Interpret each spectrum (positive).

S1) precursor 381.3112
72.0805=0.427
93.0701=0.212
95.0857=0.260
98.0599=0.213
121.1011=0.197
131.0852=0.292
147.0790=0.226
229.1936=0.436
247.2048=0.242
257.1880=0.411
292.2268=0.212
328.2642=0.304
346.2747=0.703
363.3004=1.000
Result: Likely formula C22H40N2O3 ([M+H]+, ion C22H41N2O3+). Confidence 0.82. Retention time: 4.6 min.
Annotated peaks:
  m/z 72.0805 C4H10N+
  m/z 93.0701 C7H9+
  m/z 95.0857 C7H11+
  m/z 98.0599 C5H8NO+
  m/z 121.1011 C9H13+
  m/z 131.0852 C10H11+
  m/z 147.0790 C10H11O+
  m/z 247.2048 C17H27O+
  m/z 292.2268 C18H30NO2+ (C4H11NO lost)
  m/z 328.2642 C22H34NO+ (2 H2O + NH3 lost)
  m/z 346.2747 C22H36NO2+ (H2O + NH3 lost)
  m/z 363.3004 C22H39N2O2+ (H2O lost)
Ranked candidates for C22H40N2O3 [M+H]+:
  0.13 CCCCCC(O)C=CC1CCC(=O)C1CCCCC(=O)NCCCCN (in silico)
  0.87 something else

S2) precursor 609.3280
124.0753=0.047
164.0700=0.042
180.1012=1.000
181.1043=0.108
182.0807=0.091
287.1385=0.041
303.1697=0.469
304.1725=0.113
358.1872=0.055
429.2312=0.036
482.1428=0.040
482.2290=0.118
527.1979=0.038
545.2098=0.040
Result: Ion formula probably C33H45N4O7+. Confidence 0.70. Retention time: 4.6 min.
Annotated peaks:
  m/z 124.0753 C7H10NO+
  m/z 164.0700 C9H10NO2+
  m/z 180.1012 C10H14NO2+
  m/z 182.0807 C9H12NO3+
  m/z 287.1385 C16H19N2O3+
  m/z 303.1697 C17H23N2O3+
Ranked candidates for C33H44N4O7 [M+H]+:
  0.19 CCC1=C(C)C(Cc2[nH]c(Cc3[nH]c(CC4NC(=O)C(C)=C4CCO)c(C)c3CCC(=O)O)c(CCC(=O)O)c2C)NC1=O
  0.81 something else

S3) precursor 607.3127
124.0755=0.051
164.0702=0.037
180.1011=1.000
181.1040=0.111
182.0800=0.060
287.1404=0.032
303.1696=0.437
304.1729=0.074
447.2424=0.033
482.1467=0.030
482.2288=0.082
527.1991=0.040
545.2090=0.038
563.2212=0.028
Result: Likely formula C33H42N4O7 ([M+H]+, ion C33H43N4O7+). Class: Tetrapyrroles and derivatives. Confidence 0.88. Retention time: 4.6 min.
Annotated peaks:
  m/z 124.0755 C7H10NO+
  m/z 180.1011 C10H14NO2+
  m/z 182.0800 C9H12NO3+
  m/z 303.1696 C17H23N2O3+

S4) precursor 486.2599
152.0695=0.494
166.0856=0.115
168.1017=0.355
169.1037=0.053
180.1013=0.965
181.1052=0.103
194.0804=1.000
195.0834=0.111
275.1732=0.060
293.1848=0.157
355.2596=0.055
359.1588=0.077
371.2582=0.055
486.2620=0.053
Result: Likely formula C26H35N3O6 ([M+H]+, ion C26H36N3O6+). Confidence 0.79. Retention time: 4.6 min.
Annotated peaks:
  m/z 152.0695 C8H10NO2+
  m/z 166.0856 C9H12NO2+
  m/z 168.1017 C9H14NO2+
  m/z 180.1013 C10H14NO2+
  m/z 194.0804 C10H12NO3+
  m/z 275.1732 C16H23N2O2+
  m/z 293.1848 C16H25N2O3+
  m/z 355.2596 C24H35O2+
  m/z 359.1588 C19H23N2O5+
  m/z 371.2582 C24H35O3+
  m/z 486.2620 precursor
Ranked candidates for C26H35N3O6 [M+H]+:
  0.12 CCC1C(=O)NC(Cc2[nH]c(Cc3[nH]c(C=O)c(C)c3CCC(=O)O)c(CCC(=O)O)c2C)C1C (in silico)
  0.88 something else

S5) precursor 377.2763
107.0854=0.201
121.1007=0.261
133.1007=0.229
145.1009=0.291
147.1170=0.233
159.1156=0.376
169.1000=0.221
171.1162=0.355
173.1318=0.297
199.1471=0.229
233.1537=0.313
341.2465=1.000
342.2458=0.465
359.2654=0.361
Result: Ion formula probably C22H37N2O3+. A better scan would help confirm this. Confidence 0.66. Retention time: 4.7 min.
Annotated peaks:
  m/z 107.0854 C8H11+
  m/z 121.1007 C9H13+
  m/z 133.1007 C10H13+
  m/z 145.1009 C11H13+
  m/z 147.1170 C11H15+
  m/z 159.1156 C12H15+
  m/z 169.1000 C13H13+
  m/z 171.1162 C13H15+
  m/z 173.1318 C13H17+
  m/z 199.1471 C15H19+
  m/z 233.1537 C15H21O2+
  m/z 359.2654 C22H35N2O2+ (H2O lost)

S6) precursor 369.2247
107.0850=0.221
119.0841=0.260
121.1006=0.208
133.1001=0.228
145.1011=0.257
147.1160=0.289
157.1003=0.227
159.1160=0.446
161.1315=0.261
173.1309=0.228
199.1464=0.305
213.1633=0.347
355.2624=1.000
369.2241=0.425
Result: Ion formula probably C20H33O6+. This ion alone may not settle the call. Confidence 0.74. Retention time: 4.7 min.
Annotated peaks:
  m/z 107.0850 C8H11+
  m/z 119.0841 C9H11+
  m/z 121.1006 C9H13+
  m/z 133.1001 C10H13+
  m/z 145.1011 C11H13+
  m/z 147.1160 C11H15+
  m/z 157.1003 C12H13+
  m/z 159.1160 C12H15+
  m/z 161.1315 C12H17+
  m/z 173.1309 C13H17+
  m/z 199.1464 C15H19+
  m/z 369.2241 precursor

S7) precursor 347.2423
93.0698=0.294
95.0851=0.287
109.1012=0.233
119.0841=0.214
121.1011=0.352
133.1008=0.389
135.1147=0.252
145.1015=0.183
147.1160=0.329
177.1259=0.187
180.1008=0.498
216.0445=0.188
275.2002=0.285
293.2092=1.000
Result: Likely formula C18H34O6 ([M+H]+, ion C18H35O6+). Confidence 0.88. Retention time: 4.7 min.
Annotated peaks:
  m/z 93.0698 C7H9+
  m/z 95.0851 C7H11+
  m/z 109.1012 C8H13+
  m/z 119.0841 C9H11+
  m/z 121.1011 C9H13+
  m/z 133.1008 C10H13+
  m/z 145.1015 C11H13+
  m/z 147.1160 C11H15+
  m/z 177.1259 C12H17O+
  m/z 275.2002 C18H27O2+ (H8O4 lost)
  m/z 293.2092 C18H29O3+ (3 H2O lost)
Ranked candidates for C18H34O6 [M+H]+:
  0.30 Phloionic acid, O=C(O)CCCCCCCC(O)C(O)CCCCCCCC(=O)O
  0.03 13-(2,3-dihydroxycyclopentyl)-6,7-dihydroxytridecanoic acid, O=C(O)CCCCC(O)C(O)CCCCCCC1CCC(O)C1O
  0.03 O=C(O)CCCCCCCCC(O)C(O)CCCCCCC(=O)O (in silico)
  0.64 something else

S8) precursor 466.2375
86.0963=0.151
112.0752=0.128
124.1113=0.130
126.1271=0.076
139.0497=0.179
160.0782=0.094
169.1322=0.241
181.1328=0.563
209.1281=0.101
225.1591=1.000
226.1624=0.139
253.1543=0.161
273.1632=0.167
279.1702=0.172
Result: Likely formula C23H35N3O5S ([M+H]+, ion C23H36N3O5S+). Confidence 0.90. Retention time: 4.7 min.
Annotated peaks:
  m/z 86.0963 C5H12N+
  m/z 112.0752 C6H10NO+
  m/z 124.1113 C8H14N+
  m/z 126.1271 C8H16N+
  m/z 139.0497 C6H7N2O2+
  m/z 160.0782 C7H14NOS+
  m/z 169.1322 C9H17N2O+
  m/z 181.1328 C10H17N2O+
  m/z 209.1281 C11H17N2O2+
  m/z 225.1591 C12H21N2O2+
  m/z 253.1543 C13H21N2O3+

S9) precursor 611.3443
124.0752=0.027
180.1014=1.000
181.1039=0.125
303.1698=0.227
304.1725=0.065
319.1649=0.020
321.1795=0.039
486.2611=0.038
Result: Likely formula C33H46N4O7 ([M+H]+, ion C33H47N4O7+). Class: Tetrapyrroles and derivatives. Confidence 0.85. Retention time: 4.7 min.
Annotated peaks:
  m/z 180.1014 C10H14NO2+
  m/z 303.1698 C17H23N2O3+

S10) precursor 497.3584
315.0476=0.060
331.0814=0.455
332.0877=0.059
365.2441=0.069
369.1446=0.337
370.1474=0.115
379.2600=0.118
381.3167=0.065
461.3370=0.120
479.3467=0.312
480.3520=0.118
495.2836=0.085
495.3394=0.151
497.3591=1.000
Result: Precursor loses H2O to 479.3467, 2 H2O to 461.3370. No confident formula. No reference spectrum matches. Retention time: 4.8 min.

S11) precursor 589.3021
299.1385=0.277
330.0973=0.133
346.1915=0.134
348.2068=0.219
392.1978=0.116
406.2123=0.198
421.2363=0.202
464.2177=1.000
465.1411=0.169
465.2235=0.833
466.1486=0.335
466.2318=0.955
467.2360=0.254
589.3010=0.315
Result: Likely formula C33H40N4O6 ([M+H]+, ion C33H41N4O6+). Class: Tetrapyrroles and derivatives. Confidence 0.85. Retention time: 4.8 min.
Annotated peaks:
  m/z 299.1385 C17H19N2O3+
  m/z 330.0973 C17H16NO6+
  m/z 465.2235 C28H33O6+
  m/z 589.3010 precursor
Ranked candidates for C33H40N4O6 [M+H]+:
  0.13 CC=C1C(=CC2=NC(=Cc3[nH]c(CC4NC(=O)C(CC)=C4C)c(C)c3CCC(=O)O)C(CCC(=O)O)=C2C)NC(=O)C1C (in silico)
  0.87 something else

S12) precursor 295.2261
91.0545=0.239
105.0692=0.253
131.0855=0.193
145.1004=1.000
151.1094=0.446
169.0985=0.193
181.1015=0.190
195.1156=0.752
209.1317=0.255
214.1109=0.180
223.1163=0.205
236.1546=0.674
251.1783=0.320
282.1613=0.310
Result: The ion is C18H31O3+. A better scan would help confirm this. Some main peaks are unassigned, so the spectrum may be mixed. Retention time: 4.8 min.

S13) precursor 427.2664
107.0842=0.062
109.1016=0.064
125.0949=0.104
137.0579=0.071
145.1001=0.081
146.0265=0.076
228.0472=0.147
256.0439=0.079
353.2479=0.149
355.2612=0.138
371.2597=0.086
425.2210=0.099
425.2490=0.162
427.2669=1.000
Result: Small ions: 145.1001 C11H13+, 109.1016 C8H13+. No confident formula. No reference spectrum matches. Retention time: 4.8 min.

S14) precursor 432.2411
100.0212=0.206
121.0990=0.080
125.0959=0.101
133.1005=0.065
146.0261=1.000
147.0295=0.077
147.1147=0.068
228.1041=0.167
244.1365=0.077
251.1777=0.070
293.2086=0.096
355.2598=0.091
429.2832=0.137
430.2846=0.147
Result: Small ions: 133.1005 C10H13+. No confident formula. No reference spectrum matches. Retention time: 4.8 min.

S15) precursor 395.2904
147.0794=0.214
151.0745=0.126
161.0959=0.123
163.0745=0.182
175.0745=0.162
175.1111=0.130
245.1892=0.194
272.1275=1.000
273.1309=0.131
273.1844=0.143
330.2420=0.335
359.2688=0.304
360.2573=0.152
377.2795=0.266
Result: Likely formula C22H38N2O4 ([M+H]+, ion C22H39N2O4+). A better scan would help confirm this. Confidence 0.73. Retention time: 4.9 min.
Annotated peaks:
  m/z 147.0794 C10H11O+
  m/z 151.0745 C9H11O2+
  m/z 161.0959 C11H13O+
  m/z 163.0745 C10H11O2+
  m/z 175.0745 C11H11O2+
  m/z 175.1111 C12H15O+
  m/z 245.1892 C17H25O+
  m/z 330.2420 C21H32NO2+ (CH7NO2 lost)
  m/z 359.2688 C22H35N2O2+ (2 H2O lost)
  m/z 377.2795 C22H37N2O3+ (H2O lost)

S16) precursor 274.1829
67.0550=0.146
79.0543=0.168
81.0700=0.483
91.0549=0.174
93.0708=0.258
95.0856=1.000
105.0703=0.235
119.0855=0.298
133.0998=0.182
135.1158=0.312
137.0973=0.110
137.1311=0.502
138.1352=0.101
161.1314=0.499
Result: Ion formula probably C14H28NO2S+. Confidence 0.71. Retention time: 4.9 min.
Annotated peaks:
  m/z 67.0550 C5H7+
  m/z 79.0543 C6H7+
  m/z 81.0700 C6H9+
  m/z 91.0549 C7H7+
  m/z 95.0856 C7H11+
  m/z 105.0703 C8H9+
  m/z 119.0855 C9H11+
  m/z 133.0998 C10H13+
  m/z 135.1158 C10H15+
  m/z 137.1311 C10H17+
  m/z 161.1314 C12H17+

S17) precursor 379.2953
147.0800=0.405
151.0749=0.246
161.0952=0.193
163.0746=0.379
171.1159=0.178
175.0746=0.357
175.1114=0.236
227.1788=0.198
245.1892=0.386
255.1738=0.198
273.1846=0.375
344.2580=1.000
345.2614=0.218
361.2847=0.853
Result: Likely formula C22H38N2O3 ([M+H]+, ion C22H39N2O3+). Confidence 0.77. Retention time: 5.0 min.
Annotated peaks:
  m/z 147.0800 C10H11O+
  m/z 151.0749 C9H11O2+
  m/z 161.0952 C11H13O+
  m/z 163.0746 C10H11O2+
  m/z 171.1159 C13H15+
  m/z 175.0746 C11H11O2+
  m/z 175.1114 C12H15O+
  m/z 245.1892 C17H25O+
  m/z 344.2580 C22H34NO2+ (H2O + NH3 lost)
  m/z 361.2847 C22H37N2O2+ (H2O lost)

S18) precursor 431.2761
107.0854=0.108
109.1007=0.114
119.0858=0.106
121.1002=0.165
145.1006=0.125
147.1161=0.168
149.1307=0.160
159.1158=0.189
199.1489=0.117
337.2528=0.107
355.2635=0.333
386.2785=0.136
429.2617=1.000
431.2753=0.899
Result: The ion is C24H40NaO5+. Class: Steroids and steroid derivatives. Confidence 0.97. Retention time: 5.0 min.
Annotated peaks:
  m/z 107.0854 C8H11+
  m/z 109.1007 C8H13+
  m/z 119.0858 C9H11+
  m/z 121.1002 C9H13+
  m/z 145.1006 C11H13+
  m/z 147.1161 C11H15+
  m/z 149.1307 C11H17+
  m/z 159.1158 C12H15+
  m/z 337.2528 C24H33O+ (H7NaO4 lost)
  m/z 355.2635 C24H35O2+ (H5NaO3 lost)
  m/z 386.2785 C23H39NaO3+•
  m/z 431.2753 precursor

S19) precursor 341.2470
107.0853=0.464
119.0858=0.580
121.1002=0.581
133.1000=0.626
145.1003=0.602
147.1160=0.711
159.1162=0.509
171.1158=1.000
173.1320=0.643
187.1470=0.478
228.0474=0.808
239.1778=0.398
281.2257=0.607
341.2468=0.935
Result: Likely formula C23H36O4 ([M+H-2H2O]+, ion C23H33O2+). Confidence 0.89. Retention time: 5.0 min.
Annotated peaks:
  m/z 107.0853 C8H11+
  m/z 119.0858 C9H11+
  m/z 121.1002 C9H13+
  m/z 133.1000 C10H13+
  m/z 145.1003 C11H13+
  m/z 147.1160 C11H15+
  m/z 159.1162 C12H15+
  m/z 171.1158 C13H15+
  m/z 173.1320 C13H17+
  m/z 187.1470 C14H19+
  m/z 239.1778 C18H23+
  m/z 281.2257 C21H29+ (C2H4O2 lost)
  m/z 341.2468 precursor
Ranked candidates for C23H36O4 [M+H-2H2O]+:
  0.08 CC(CC(=O)O)C1C=CC2C3C(O)CC4CC(O)CCC4(C)C3CCC12C (in silico)
  0.03 CC(CC(=O)O)C1CCC2=C3CCC4CC(O)CCC4(C)C3CC(O)C21C (in silico)
  0.89 something else

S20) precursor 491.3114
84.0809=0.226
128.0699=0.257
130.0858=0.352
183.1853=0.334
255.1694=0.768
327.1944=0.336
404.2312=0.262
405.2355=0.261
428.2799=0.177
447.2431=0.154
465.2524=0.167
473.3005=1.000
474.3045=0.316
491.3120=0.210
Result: Ion formula probably C27H43N2O6+. A better scan would help confirm this. Confidence 0.75. Retention time: 5.0 min.
Annotated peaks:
  m/z 84.0809 C5H10N+
  m/z 128.0699 C6H10NO2+
  m/z 130.0858 C6H12NO2+
  m/z 183.1853 C11H23N2+
  m/z 255.1694 C13H23N2O3+
  m/z 327.1944 C21H27O3+
  m/z 405.2355 C22H33N2O5+ (C5H10O lost)
  m/z 428.2799 C26H38NO4+ (CH5NO2 lost)
  m/z 473.3005 C27H41N2O5+ (H2O lost)
  m/z 491.3120 precursor

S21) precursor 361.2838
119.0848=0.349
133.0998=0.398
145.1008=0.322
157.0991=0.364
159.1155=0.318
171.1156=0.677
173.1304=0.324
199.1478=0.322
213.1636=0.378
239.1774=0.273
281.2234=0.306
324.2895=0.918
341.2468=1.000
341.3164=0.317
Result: The ion is C22H37N2O2+. A better scan would help confirm this. Confidence 0.93. Retention time: 5.0 min.
Annotated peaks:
  m/z 119.0848 C9H11+
  m/z 133.0998 C10H13+
  m/z 145.1008 C11H13+
  m/z 159.1155 C12H15+
  m/z 171.1156 C13H15+
  m/z 173.1304 C13H17+
  m/z 199.1478 C15H19+
  m/z 213.1636 C16H21+
  m/z 281.2234 C21H29+ (CH8N2O2 lost)

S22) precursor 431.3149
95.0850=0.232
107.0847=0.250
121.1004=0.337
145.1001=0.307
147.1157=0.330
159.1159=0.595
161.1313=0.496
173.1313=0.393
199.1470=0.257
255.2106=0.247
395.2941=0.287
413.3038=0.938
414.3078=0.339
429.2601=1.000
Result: The ion is C27H43O4+. Class: Steroids and steroid derivatives. Confidence 1.00. Retention time: 5.0 min.
Annotated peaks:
  m/z 95.0850 C7H11+
  m/z 107.0847 C8H11+
  m/z 121.1004 C9H13+
  m/z 145.1001 C11H13+
  m/z 147.1157 C11H15+
  m/z 159.1159 C12H15+
  m/z 161.1313 C12H17+
  m/z 173.1313 C13H17+
  m/z 199.1470 C15H19+
  m/z 255.2106 C19H27+
  m/z 395.2941 C27H39O2+ (2 H2O lost)
  m/z 413.3038 C27H41O3+ (H2O lost)

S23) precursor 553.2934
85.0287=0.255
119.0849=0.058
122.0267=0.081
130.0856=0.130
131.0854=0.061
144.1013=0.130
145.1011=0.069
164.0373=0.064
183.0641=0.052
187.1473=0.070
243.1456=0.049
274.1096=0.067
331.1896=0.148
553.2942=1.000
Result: Small ions: 145.1011 C11H13+, 131.0854 C10H11+, 119.0849 C9H11+, 85.0287 C4H5O2+. No confident formula. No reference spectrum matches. Retention time: 5.1 min.

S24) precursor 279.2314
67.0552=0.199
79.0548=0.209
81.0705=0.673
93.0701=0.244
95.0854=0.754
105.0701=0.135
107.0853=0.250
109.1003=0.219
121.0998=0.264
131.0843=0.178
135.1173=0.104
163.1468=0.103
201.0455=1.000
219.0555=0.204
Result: The ion is C18H31O2+. Confidence 1.00. Retention time: 5.1 min.
Annotated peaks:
  m/z 79.0548 C6H7+
  m/z 81.0705 C6H9+
  m/z 93.0701 C7H9+
  m/z 95.0854 C7H11+
  m/z 105.0701 C8H9+
  m/z 107.0853 C8H11+
  m/z 109.1003 C8H13+
  m/z 121.0998 C9H13+
  m/z 131.0843 C10H11+
  m/z 135.1173 C10H15+
  m/z 163.1468 C12H19+

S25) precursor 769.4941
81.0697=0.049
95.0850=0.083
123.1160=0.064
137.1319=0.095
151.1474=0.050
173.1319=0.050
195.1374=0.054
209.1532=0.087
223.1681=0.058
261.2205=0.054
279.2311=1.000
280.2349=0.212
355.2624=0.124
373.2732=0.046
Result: Small ions: 173.1319 C13H17+, 151.1474 C11H19+, 137.1319 C10H17+, 123.1160 C9H15+, 95.0850 C7H11+. No confident formula. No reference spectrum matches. Retention time: 5.2 min.

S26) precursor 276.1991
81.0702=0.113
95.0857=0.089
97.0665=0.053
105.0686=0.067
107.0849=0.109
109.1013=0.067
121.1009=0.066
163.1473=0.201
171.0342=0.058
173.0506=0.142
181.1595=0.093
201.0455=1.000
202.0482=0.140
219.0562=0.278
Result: No confident formula. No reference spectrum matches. Retention time: 5.2 min.

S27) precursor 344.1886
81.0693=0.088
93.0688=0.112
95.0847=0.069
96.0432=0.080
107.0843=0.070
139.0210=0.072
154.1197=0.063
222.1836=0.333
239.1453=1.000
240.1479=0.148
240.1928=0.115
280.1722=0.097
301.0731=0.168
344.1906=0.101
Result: Ion formula probably C17H30NO4S+. Confidence 0.57. Retention time: 5.2 min.
Annotated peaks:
  m/z 81.0693 C6H9+
  m/z 93.0688 C7H9+
  m/z 95.0847 C7H11+
  m/z 96.0432 C5H6NO+
  m/z 107.0843 C8H11+
  m/z 139.0210 C7H7OS+
  m/z 222.1836 C14H24NO+
  m/z 239.1453 C14H23OS+
  m/z 240.1928 C14H26NO2+
  m/z 280.1722 C16H26NOS+ (CH2O2 + H2O lost)
  m/z 344.1906 precursor

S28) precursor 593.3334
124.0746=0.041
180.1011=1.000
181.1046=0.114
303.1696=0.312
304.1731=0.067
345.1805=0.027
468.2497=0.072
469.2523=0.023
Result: [M+H]+ of C33H44N4O6; best candidate, uncertain: Urobilinogen, CCC1=C(C)C(Cc2[nH]c(Cc3[nH]c(CC4NC(=O)C(C)=C4CC)c(C)c3CCC(=O)O)c(CCC(=O)O)c2C)NC1=O. Class: Tetrapyrroles and derivatives. Confidence 0.65. Retention time: 5.3 min.
Annotated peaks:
  m/z 124.0746 C7H10NO+
  m/z 180.1011 C10H14NO2+
  m/z 303.1696 C17H23N2O3+
Ranked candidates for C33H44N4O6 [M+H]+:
  0.65 Urobilinogen, CCC1=C(C)C(Cc2[nH]c(Cc3[nH]c(CC4NC(=O)C(C)=C4CC)c(C)c3CCC(=O)O)c(CCC(=O)O)c2C)NC1=O
  0.06 CCC1=C(C)C(Cc2[nH]c(Cc3[nH]c(CC4NC(=O)C(CC)=C4C)c(C)c3CCC(=O)O)c(CCC(=O)O)c2C)NC1=O
  0.29 something else

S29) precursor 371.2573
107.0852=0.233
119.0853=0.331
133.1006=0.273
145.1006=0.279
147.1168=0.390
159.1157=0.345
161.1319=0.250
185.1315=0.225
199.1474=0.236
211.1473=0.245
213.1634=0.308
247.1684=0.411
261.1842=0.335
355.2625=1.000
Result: The ion is C24H35O3+. Class: Steroids and steroid derivatives. Confidence 1.00. Retention time: 5.3 min.
Annotated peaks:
  m/z 107.0852 C8H11+
  m/z 119.0853 C9H11+
  m/z 133.1006 C10H13+
  m/z 145.1006 C11H13+
  m/z 147.1168 C11H15+
  m/z 159.1157 C12H15+
  m/z 161.1319 C12H17+
  m/z 185.1315 C14H17+
  m/z 199.1474 C15H19+
  m/z 211.1473 C16H19+
  m/z 213.1634 C16H21+
  m/z 247.1684 C16H23O2+
  m/z 261.1842 C17H25O2+

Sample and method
Organism: Mus musculus
Acquired on: maXis
Preparation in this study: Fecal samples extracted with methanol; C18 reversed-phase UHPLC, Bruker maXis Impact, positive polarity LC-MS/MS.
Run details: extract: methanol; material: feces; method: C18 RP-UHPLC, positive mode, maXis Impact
Data set: SEED Mouse Fecal
Tags: mouse, fecal, SEED
